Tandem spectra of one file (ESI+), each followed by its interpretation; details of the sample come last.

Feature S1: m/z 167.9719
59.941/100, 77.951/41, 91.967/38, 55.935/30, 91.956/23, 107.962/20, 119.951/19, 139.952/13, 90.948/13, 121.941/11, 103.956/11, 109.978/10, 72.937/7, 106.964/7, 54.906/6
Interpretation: Likely inorganic or metal-containing ion. RT 576 s.

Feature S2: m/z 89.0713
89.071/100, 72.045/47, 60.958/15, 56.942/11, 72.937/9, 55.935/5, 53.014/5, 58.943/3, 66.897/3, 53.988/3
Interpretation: Ion C3H9N2O+, likely [M+H]+ of C3H8N2O; structure open. RT 581 s.
Peak formulas, by exact mass: 89.071 = C3H9N2O+ (precursor); 72.045 = C3H6NO+ (loss of NH3)
Possible structures for C3H8N2O [M+H]+ (probability): 1,1-Dimethylurea, CN(C)C(N)=O (15%); ethylurea, CCNC(N)=O (8%); alaninamide, CC(N)C(N)=O (6%); beta-alaninamide, NCCC(N)=O (5%); not listed (66%)

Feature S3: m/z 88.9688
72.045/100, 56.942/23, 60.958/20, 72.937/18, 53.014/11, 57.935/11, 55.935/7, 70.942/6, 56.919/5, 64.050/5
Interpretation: Likely inorganic or metal-containing ion. RT 583 s.

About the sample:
Source: Mus musculus
Mass spectrometer: Orbitrap ID-X
Preparation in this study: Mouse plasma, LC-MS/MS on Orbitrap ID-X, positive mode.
Material: plasma
Time: 24 h
Treatment: Bothrops atrox venom
Method: positive mode, Orbitrap ID-X
Data set: Snake Metabolomics bothrops Daboia
MassIVE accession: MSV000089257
